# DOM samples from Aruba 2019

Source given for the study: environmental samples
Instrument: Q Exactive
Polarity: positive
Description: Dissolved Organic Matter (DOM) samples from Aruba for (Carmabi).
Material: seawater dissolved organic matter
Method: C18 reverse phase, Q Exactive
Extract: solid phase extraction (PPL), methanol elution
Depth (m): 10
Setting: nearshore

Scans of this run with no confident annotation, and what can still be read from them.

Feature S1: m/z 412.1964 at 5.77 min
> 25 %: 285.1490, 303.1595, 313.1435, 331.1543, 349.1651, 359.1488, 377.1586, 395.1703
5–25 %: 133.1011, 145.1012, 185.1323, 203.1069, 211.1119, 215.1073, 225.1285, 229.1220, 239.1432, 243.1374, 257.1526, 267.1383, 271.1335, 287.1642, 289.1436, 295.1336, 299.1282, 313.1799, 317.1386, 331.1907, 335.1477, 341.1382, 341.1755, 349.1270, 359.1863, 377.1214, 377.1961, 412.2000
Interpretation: Likely formula C20H26O8 ([M+NH4]+, ion C20H30NO8+).
Peak assignments: m/z 133.1011 C10H13+ | m/z 145.1012 C11H13+ | m/z 185.1323 C14H17+ | m/z 203.1069 C13H15O2+ | m/z 211.1119 C15H15O+ | m/z 215.1073 C14H15O2+ | m/z 225.1285 C16H17O+ | m/z 229.1220 C15H17O2+ | m/z 239.1432 C17H19O+ | m/z 243.1374 C16H19O2+ | m/z 267.1383 C18H19O2+ | m/z 271.1335 C17H19O3+ | m/z 285.1490 C18H21O3+ | m/z 287.1642 C18H23O3+ | m/z 289.1436 C17H21O4+ | m/z 295.1336 C19H19O3+ | m/z 299.1282 C18H19O4+ | m/z 303.1595 C18H23O4+ | m/z 313.1435 C19H21O4+ | m/z 317.1386 C18H21O5+ | m/z 331.1543 C19H23O5+ | m/z 341.1382 C20H21O5+ | m/z 349.1651 C19H25O6+ | m/z 359.1488 C20H23O6+ | m/z 395.1703 C20H27O8+ | m/z 412.2000 C20H30NO8+ precursor

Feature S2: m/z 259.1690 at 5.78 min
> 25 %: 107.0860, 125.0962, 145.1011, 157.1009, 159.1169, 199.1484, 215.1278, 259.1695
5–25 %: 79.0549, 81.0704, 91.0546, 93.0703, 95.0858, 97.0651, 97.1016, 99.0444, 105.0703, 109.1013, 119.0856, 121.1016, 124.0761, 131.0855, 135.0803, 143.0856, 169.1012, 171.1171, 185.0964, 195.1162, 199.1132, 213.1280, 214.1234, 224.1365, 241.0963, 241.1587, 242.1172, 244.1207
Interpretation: Ion formula C17H23O2+; adduct and structure open.
Peak assignments: m/z 79.0549 C6H7+ | m/z 81.0704 C6H9+ | m/z 91.0546 C7H7+ | m/z 93.0703 C7H9+ | m/z 95.0858 C7H11+ | m/z 97.0651 C6H9O+ | m/z 97.1016 C7H13+ | m/z 99.0444 C5H7O2+ | m/z 105.0703 C8H9+ | m/z 107.0860 C8H11+ | m/z 109.1013 C8H13+ | m/z 119.0856 C9H11+ | m/z 121.1016 C9H13+ | m/z 125.0962 C8H13O+ | m/z 131.0855 C10H11+ | m/z 135.0803 C9H11O+ | m/z 143.0856 C11H11+ | m/z 145.1011 C11H13+ | m/z 157.1009 C12H13+ | m/z 159.1169 C12H15+ | m/z 169.1012 C13H13+ | m/z 171.1171 C13H15+ | m/z 185.0964 C13H13O+ | m/z 195.1162 C15H15+ | m/z 199.1484 C15H19+ | m/z 213.1280 C15H17O+ | m/z 241.1587 C17H21O+ | m/z 259.1695 C17H23O2+ precursor

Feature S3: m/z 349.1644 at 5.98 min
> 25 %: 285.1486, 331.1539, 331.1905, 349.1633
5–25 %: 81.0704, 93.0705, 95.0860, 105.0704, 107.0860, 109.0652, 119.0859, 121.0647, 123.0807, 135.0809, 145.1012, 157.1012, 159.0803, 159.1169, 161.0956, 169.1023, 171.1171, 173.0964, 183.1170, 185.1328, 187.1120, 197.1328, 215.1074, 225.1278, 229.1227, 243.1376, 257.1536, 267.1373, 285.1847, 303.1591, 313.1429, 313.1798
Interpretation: Likely formula C19H24O6 ([M+H]+, ion C19H25O6+).
Peak assignments: m/z 81.0704 C6H9+ | m/z 93.0705 C7H9+ | m/z 95.0860 C7H11+ | m/z 105.0704 C8H9+ | m/z 107.0860 C8H11+ | m/z 109.0652 C7H9O+ | m/z 119.0859 C9H11+ | m/z 121.0647 C8H9O+ | m/z 123.0807 C8H11O+ | m/z 135.0809 C9H11O+ | m/z 145.1012 C11H13+ | m/z 157.1012 C12H13+ | m/z 159.0803 C11H11O+ | m/z 159.1169 C12H15+ | m/z 161.0956 C11H13O+ | m/z 169.1023 C13H13+ | m/z 171.1171 C13H15+ | m/z 173.0964 C12H13O+ | m/z 183.1170 C14H15+ | m/z 185.1328 C14H17+ | m/z 187.1120 C13H15O+ | m/z 197.1328 C15H17+ | m/z 215.1074 C14H15O2+ | m/z 225.1278 C16H17O+ | m/z 229.1227 C15H17O2+ | m/z 243.1376 C16H19O2+ | m/z 257.1536 C17H21O2+ | m/z 267.1373 C18H19O2+ | m/z 285.1486 C18H21O3+ | m/z 303.1591 C18H23O4+ | m/z 313.1429 C19H21O4+ | m/z 331.1539 C19H23O5+ | m/z 349.1633 C19H25O6+ precursor

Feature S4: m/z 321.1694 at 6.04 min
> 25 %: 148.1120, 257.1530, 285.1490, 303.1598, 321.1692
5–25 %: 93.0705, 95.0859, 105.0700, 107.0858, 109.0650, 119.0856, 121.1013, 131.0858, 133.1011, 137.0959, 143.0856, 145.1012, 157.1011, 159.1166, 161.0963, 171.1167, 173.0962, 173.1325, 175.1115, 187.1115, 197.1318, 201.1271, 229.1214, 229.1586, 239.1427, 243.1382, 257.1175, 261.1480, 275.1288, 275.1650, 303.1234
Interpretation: Likely formula C18H24O5 ([M+H]+, ion C18H25O5+).
Peak assignments: m/z 93.0705 C7H9+ | m/z 95.0859 C7H11+ | m/z 105.0700 C8H9+ | m/z 107.0858 C8H11+ | m/z 109.0650 C7H9O+ | m/z 119.0856 C9H11+ | m/z 121.1013 C9H13+ | m/z 131.0858 C10H11+ | m/z 133.1011 C10H13+ | m/z 137.0959 C9H13O+ | m/z 143.0856 C11H11+ | m/z 145.1012 C11H13+ | m/z 157.1011 C12H13+ | m/z 159.1166 C12H15+ | m/z 161.0963 C11H13O+ | m/z 171.1167 C13H15+ | m/z 173.0962 C12H13O+ | m/z 173.1325 C13H17+ | m/z 175.1115 C12H15O+ | m/z 187.1115 C13H15O+ | m/z 197.1318 C15H17+ | m/z 201.1271 C14H17O+ | m/z 229.1586 C16H21O+ | m/z 239.1427 C17H19O+ | m/z 243.1382 C16H19O2+ | m/z 257.1175 C16H17O3+ | m/z 257.1530 C17H21O2+ | m/z 261.1480 C16H21O3+ | m/z 275.1288 C16H19O4+ | m/z 275.1650 C17H23O3+ | m/z 285.1490 C18H21O3+ | m/z 303.1598 C18H23O4+ | m/z 321.1692 C18H25O5+ precursor

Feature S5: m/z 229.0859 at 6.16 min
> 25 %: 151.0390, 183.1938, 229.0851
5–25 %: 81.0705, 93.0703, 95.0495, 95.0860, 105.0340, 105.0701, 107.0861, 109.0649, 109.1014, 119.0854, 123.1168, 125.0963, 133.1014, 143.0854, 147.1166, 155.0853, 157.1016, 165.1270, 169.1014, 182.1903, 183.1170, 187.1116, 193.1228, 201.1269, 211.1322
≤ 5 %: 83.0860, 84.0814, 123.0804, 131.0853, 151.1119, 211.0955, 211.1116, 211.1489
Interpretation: Ion formula probably C14H13O3+.

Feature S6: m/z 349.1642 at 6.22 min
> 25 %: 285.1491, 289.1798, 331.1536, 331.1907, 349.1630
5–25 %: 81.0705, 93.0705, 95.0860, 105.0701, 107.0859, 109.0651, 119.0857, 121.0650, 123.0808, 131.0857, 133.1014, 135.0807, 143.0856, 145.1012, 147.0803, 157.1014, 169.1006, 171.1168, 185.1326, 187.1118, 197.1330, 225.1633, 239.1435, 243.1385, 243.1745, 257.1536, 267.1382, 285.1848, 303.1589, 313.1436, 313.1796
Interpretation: Likely formula C19H24O6 ([M+H]+, ion C19H25O6+).
Peak assignments: m/z 81.0705 C6H9+ | m/z 93.0705 C7H9+ | m/z 95.0860 C7H11+ | m/z 105.0701 C8H9+ | m/z 107.0859 C8H11+ | m/z 109.0651 C7H9O+ | m/z 119.0857 C9H11+ | m/z 121.0650 C8H9O+ | m/z 123.0808 C8H11O+ | m/z 131.0857 C10H11+ | m/z 133.1014 C10H13+ | m/z 135.0807 C9H11O+ | m/z 143.0856 C11H11+ | m/z 145.1012 C11H13+ | m/z 147.0803 C10H11O+ | m/z 157.1014 C12H13+ | m/z 169.1006 C13H13+ | m/z 171.1168 C13H15+ | m/z 185.1326 C14H17+ | m/z 187.1118 C13H15O+ | m/z 197.1330 C15H17+ | m/z 225.1633 C17H21+ | m/z 239.1435 C17H19O+ | m/z 243.1385 C16H19O2+ | m/z 243.1745 C17H23O+ | m/z 257.1536 C17H21O2+ | m/z 267.1382 C18H19O2+ | m/z 285.1491 C18H21O3+ | m/z 303.1589 C18H23O4+ | m/z 313.1436 C19H21O4+ | m/z 331.1536 C19H23O5+ | m/z 349.1630 C19H25O6+ precursor

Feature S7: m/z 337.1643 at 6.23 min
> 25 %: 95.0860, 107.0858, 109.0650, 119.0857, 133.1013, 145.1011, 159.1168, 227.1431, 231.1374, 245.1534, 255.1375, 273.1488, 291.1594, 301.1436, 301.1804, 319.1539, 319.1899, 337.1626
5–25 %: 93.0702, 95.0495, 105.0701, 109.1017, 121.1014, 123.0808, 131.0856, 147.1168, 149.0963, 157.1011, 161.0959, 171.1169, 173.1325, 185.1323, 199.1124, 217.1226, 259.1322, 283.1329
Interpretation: Losses from the precursor: H2O to 319.1539, 2 H2O to 301.1436, CH2O2 to 291.1594, CH2O2 + H2O to 273.1488. By mass alone: 173.1325 C13H17+, 171.1169 C13H15+, 161.0959 C11H13O+, 159.1168 C12H15+, 157.1011 C12H13+, 149.0963 C10H13O+, 147.1168 C11H15+, 145.1011 C11H13+, 133.1013 C10H13+, 131.0856 C10H11+, 123.0808 C8H11O+, 121.1014 C9H13+, 119.0857 C9H11+, 109.1017 C8H13+, 109.0650 C7H9O+, 107.0858 C8H11+, 105.0701 C8H9+, 95.0860 C7H11+, 95.0495 C6H7O+, 93.0702 C7H9+.

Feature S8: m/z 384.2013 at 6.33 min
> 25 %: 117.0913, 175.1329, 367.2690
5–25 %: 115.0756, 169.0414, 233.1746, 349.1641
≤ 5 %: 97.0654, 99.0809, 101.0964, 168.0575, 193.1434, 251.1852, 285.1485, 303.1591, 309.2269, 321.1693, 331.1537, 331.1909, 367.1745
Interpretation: Likely formula C19H26O7 ([M+NH4]+, ion C19H30NO7+).
Peak assignments: m/z 99.0809 C6H11O+ | m/z 115.0756 C6H11O2+ | m/z 117.0913 C6H13O2+ | m/z 175.1329 C9H19O3+ | m/z 233.1746 C12H25O4+ | m/z 303.1591 C18H23O4+ | m/z 331.1537 C19H23O5+ | m/z 349.1641 C19H25O6+

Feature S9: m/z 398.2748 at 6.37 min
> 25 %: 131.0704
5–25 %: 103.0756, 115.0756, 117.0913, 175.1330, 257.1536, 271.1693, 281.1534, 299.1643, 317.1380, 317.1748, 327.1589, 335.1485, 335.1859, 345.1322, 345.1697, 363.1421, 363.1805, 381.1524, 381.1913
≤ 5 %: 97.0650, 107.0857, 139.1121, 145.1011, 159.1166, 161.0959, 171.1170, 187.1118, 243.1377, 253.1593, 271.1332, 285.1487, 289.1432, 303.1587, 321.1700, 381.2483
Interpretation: Likely formula C18H36O8 ([M+NH4]+, ion C18H40NO8+).
Peak assignments: m/z 103.0756 C5H11O2+ | m/z 107.0857 C8H11+ | m/z 115.0756 C6H11O2+ | m/z 117.0913 C6H13O2+ | m/z 131.0704 C6H11O3+ | m/z 159.1166 C12H15+ | m/z 175.1330 C9H19O3+
Ranked candidates for C18H36O8 [M+NH4]+: CC(O)COC(C)COC(C)COC(C)COC(C)COC(C)C(=O)O (in silico) 13% | CC(O)COC(C)COC(C)COC(C)C(=O)OC(C)COC(C)CO 4% | something else 83%

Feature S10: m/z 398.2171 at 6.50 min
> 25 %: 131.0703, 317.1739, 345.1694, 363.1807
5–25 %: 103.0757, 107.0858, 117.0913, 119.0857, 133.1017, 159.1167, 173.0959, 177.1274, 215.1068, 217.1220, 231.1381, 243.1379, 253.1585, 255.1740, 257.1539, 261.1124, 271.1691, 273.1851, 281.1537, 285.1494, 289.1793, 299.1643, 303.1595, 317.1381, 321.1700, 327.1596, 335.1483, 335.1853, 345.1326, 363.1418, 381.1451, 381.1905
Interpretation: Likely formula C20H28O7 ([M+NH4]+, ion C20H32NO7+). This scan alone may not settle the call.
Peak assignments: m/z 103.0757 C5H11O2+ | m/z 107.0858 C8H11+ | m/z 117.0913 C6H13O2+ | m/z 119.0857 C9H11+ | m/z 131.0703 C6H11O3+ | m/z 133.1017 C10H13+ | m/z 159.1167 C12H15+ | m/z 173.0959 C12H13O+ | m/z 177.1274 C12H17O+ | m/z 215.1068 C14H15O2+ | m/z 217.1220 C14H17O2+ | m/z 231.1381 C15H19O2+ | m/z 253.1585 C18H21O+ | m/z 255.1740 C18H23O+ | m/z 257.1539 C17H21O2+ | m/z 271.1691 C18H23O2+ | m/z 273.1851 C18H25O2+ | m/z 281.1537 C19H21O2+ | m/z 285.1494 C18H21O3+ | m/z 289.1793 C18H25O3+ | m/z 299.1643 C19H23O3+ | m/z 303.1595 C18H23O4+ | m/z 317.1381 C18H21O5+ | m/z 321.1700 C18H25O5+ | m/z 327.1596 C20H23O4+ | m/z 335.1483 C18H23O6+ | m/z 335.1853 C19H27O5+ | m/z 345.1694 C20H25O5+ | m/z 363.1807 C20H27O6+ | m/z 381.1905 C20H29O7+

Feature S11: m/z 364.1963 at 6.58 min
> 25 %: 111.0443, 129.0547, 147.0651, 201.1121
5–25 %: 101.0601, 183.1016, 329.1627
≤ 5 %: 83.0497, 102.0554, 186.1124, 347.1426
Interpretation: [M+NH4]+ of C16H26O8; best candidate, uncertain: 6-[4-(5-carboxypentanoyloxy)butoxy]-6-oxohexanoic acid, O=C(O)CCCCC(=O)OCCCCOC(=O)CCCCC(=O)O. Likely class: Carboxylic acids and derivatives.
Peak assignments: m/z 83.0497 C5H7O+ | m/z 101.0601 C5H9O2+ | m/z 111.0443 C6H7O2+ | m/z 129.0547 C6H9O3+ | m/z 147.0651 C6H11O4+ | m/z 183.1016 C10H15O3+ | m/z 186.1124 C9H16NO3+ | m/z 201.1121 C10H17O4+
Ranked candidates for C16H26O8 [M+NH4]+: 6-[4-(5-carboxypentanoyloxy)butoxy]-6-oxohexanoic acid, O=C(O)CCCCC(=O)OCCCCOC(=O)CCCCC(=O)O 63% | 6-[3-(5-carboxypentanoyloxy)butoxy]-6-oxohexanoic acid, CC(CCOC(=O)CCCCC(=O)O)OC(=O)CCCCC(=O)O 15% | something else 22%

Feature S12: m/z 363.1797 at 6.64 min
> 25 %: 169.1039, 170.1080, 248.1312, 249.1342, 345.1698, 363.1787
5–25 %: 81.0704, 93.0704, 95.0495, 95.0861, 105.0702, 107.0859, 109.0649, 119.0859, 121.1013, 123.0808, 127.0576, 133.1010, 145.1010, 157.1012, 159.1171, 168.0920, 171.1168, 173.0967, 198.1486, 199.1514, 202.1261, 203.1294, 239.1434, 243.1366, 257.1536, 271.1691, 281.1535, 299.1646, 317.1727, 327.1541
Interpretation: Likely formula C20H26O6 ([M+H]+, ion C20H27O6+).
Peak assignments: m/z 81.0704 C6H9+ | m/z 93.0704 C7H9+ | m/z 95.0495 C6H7O+ | m/z 95.0861 C7H11+ | m/z 105.0702 C8H9+ | m/z 107.0859 C8H11+ | m/z 109.0649 C7H9O+ | m/z 119.0859 C9H11+ | m/z 121.1013 C9H13+ | m/z 123.0808 C8H11O+ | m/z 133.1010 C10H13+ | m/z 145.1010 C11H13+ | m/z 157.1012 C12H13+ | m/z 159.1171 C12H15+ | m/z 171.1168 C13H15+ | m/z 173.0967 C12H13O+ | m/z 239.1434 C17H19O+ | m/z 249.1342 C11H21O6+ | m/z 257.1536 C17H21O2+ | m/z 271.1691 C18H23O2+ | m/z 281.1535 C19H21O2+ | m/z 299.1646 C19H23O3+ | m/z 345.1698 C20H25O5+ | m/z 363.1787 C20H27O6+ precursor
Ranked candidates for C20H26O6 [M+H]+: Nodosin, C=C1C(=O)C23CC1CC(O)C2C12COC(O)C1C(C)(C)CCC2OC3=O 42% | something else 58%

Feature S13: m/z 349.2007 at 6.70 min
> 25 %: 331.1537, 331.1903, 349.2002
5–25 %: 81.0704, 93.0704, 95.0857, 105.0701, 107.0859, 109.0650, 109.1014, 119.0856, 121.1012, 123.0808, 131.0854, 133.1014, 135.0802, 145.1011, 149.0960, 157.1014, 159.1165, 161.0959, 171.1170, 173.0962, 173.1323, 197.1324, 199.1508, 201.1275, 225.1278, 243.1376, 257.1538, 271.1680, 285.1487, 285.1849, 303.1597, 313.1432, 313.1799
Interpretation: Likely formula C20H28O5 ([M+H]+, ion C20H29O5+).
Peak assignments: m/z 81.0704 C6H9+ | m/z 93.0704 C7H9+ | m/z 95.0857 C7H11+ | m/z 105.0701 C8H9+ | m/z 107.0859 C8H11+ | m/z 109.0650 C7H9O+ | m/z 109.1014 C8H13+ | m/z 119.0856 C9H11+ | m/z 121.1012 C9H13+ | m/z 123.0808 C8H11O+ | m/z 131.0854 C10H11+ | m/z 133.1014 C10H13+ | m/z 135.0802 C9H11O+ | m/z 145.1011 C11H13+ | m/z 149.0960 C10H13O+ | m/z 157.1014 C12H13+ | m/z 159.1165 C12H15+ | m/z 161.0959 C11H13O+ | m/z 171.1170 C13H15+ | m/z 173.0962 C12H13O+ | m/z 173.1323 C13H17+ | m/z 197.1324 C15H17+ | m/z 201.1275 C14H17O+ | m/z 243.1376 C16H19O2+ | m/z 257.1538 C17H21O2+ | m/z 285.1487 C18H21O3+ | m/z 285.1849 C19H25O2+ | m/z 303.1597 C18H23O4+ | m/z 313.1799 C20H25O3+ | m/z 331.1903 C20H27O4+ | m/z 349.2002 C20H29O5+ precursor

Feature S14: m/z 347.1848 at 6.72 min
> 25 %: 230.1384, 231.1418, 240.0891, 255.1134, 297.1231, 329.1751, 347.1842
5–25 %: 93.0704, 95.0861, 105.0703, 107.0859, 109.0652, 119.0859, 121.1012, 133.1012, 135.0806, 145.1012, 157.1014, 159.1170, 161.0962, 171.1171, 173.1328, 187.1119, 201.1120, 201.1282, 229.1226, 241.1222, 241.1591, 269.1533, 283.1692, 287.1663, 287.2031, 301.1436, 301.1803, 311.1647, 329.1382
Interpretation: Ion formula C20H27O5+; adduct and structure open.
Peak assignments: m/z 93.0704 C7H9+ | m/z 95.0861 C7H11+ | m/z 105.0703 C8H9+ | m/z 107.0859 C8H11+ | m/z 109.0652 C7H9O+ | m/z 119.0859 C9H11+ | m/z 121.1012 C9H13+ | m/z 133.1012 C10H13+ | m/z 135.0806 C9H11O+ | m/z 145.1012 C11H13+ | m/z 157.1014 C12H13+ | m/z 159.1170 C12H15+ | m/z 161.0962 C11H13O+ | m/z 171.1171 C13H15+ | m/z 173.1328 C13H17+ | m/z 187.1119 C13H15O+ | m/z 201.1120 C10H17O4+ | m/z 201.1282 C14H17O+ | m/z 229.1226 C15H17O2+ | m/z 241.1222 C16H17O2+ | m/z 241.1591 C17H21O+ | m/z 269.1533 C18H21O2+ | m/z 283.1692 C19H23O2+ | m/z 301.1436 C18H21O4+ | m/z 301.1803 C19H25O3+ | m/z 311.1647 C20H23O3+ | m/z 329.1751 C20H25O4+ | m/z 347.1842 C20H27O5+ precursor

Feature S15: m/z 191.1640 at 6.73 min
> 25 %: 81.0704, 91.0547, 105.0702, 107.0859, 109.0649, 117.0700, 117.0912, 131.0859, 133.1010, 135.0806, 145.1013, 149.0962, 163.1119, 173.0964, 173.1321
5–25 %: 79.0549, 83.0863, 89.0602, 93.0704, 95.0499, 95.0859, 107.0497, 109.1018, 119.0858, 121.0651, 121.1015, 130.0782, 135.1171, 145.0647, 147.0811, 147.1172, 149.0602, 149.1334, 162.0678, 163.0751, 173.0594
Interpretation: Likely formula C10H22O3 ([M+H]+, ion C10H23O3+). Much of the strong signal is not assigned to this ion.

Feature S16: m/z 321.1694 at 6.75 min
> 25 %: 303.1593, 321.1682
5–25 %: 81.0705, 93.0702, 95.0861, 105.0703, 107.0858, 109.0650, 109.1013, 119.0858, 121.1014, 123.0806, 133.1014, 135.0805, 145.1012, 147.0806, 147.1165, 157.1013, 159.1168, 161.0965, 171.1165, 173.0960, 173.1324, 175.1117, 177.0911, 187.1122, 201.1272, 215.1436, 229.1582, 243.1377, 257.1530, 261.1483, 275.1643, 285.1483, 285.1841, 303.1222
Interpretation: Likely formula C18H24O5 ([M+H]+, ion C18H25O5+).
Peak assignments: m/z 81.0705 C6H9+ | m/z 93.0702 C7H9+ | m/z 95.0861 C7H11+ | m/z 105.0703 C8H9+ | m/z 107.0858 C8H11+ | m/z 109.0650 C7H9O+ | m/z 109.1013 C8H13+ | m/z 119.0858 C9H11+ | m/z 121.1014 C9H13+ | m/z 123.0806 C8H11O+ | m/z 133.1014 C10H13+ | m/z 135.0805 C9H11O+ | m/z 145.1012 C11H13+ | m/z 147.0806 C10H11O+ | m/z 147.1165 C11H15+ | m/z 157.1013 C12H13+ | m/z 159.1168 C12H15+ | m/z 161.0965 C11H13O+ | m/z 171.1165 C13H15+ | m/z 173.0960 C12H13O+ | m/z 173.1324 C13H17+ | m/z 175.1117 C12H15O+ | m/z 177.0911 C11H13O2+ | m/z 187.1122 C13H15O+ | m/z 201.1272 C14H17O+ | m/z 215.1436 C15H19O+ | m/z 229.1582 C16H21O+ | m/z 243.1377 C16H19O2+ | m/z 257.1530 C17H21O2+ | m/z 261.1483 C16H21O3+ | m/z 275.1643 C17H23O3+ | m/z 285.1483 C18H21O3+ | m/z 303.1593 C18H23O4+ | m/z 321.1682 C18H25O5+ precursor
